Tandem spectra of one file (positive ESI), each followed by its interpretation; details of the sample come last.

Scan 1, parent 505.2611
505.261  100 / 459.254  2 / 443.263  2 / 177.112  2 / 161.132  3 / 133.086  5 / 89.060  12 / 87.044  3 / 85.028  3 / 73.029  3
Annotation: Likely formula C22H42O11 ([M+Na]+, ion C22H42NaO11+). This ion alone may not settle the call. (p = 0.90). Eluted at 3.7 min.
Peaks: 505.261 C22H42NaO11+ precursor | 459.254 C21H40NaO9+ loss of CH2O2 | 177.112 C8H17O4+ | 161.132 C12H17+ | 89.060 C4H9O2+ | 87.044 C4H7O2+ | 85.028 C4H5O2+ | 73.029 C3H5O2+

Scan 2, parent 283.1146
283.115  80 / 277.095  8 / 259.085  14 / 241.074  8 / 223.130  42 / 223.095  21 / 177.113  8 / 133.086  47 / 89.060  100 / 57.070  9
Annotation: Likely formula C12H20O6 ([M+Na]+, ion C12H20NaO6+). (p = 0.86). Eluted at 3.7 min.
Peaks: 283.115 C12H20NaO6+ precursor | 223.095 C10H16NaO4+ loss of C2H4O2 | 177.113 C8H17O4+ loss of C4H3NaO2 | 89.060 C4H9O2+ loss of C8H11NaO4 | 57.070 C4H9+

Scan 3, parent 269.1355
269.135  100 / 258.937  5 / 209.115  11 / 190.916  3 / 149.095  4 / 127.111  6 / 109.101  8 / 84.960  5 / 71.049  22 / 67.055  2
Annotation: Best ion formula, uncertain: C12H22NaO5+. This ion alone may not settle the call. (p = 0.59). Eluted at 3.7 min.
Peaks: 269.135 C12H22NaO5+ precursor | 209.115 C10H18NaO3+ loss of C2H4O2 | 127.111 C8H15O+ loss of C4H7NaO4 | 109.101 C8H13+ loss of C4H9NaO5 | 71.049 C4H7O+ loss of C8H15NaO4 | 67.055 C5H7+

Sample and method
Organism: Homo sapiens
Mass spectrometer: Q Exactive
Study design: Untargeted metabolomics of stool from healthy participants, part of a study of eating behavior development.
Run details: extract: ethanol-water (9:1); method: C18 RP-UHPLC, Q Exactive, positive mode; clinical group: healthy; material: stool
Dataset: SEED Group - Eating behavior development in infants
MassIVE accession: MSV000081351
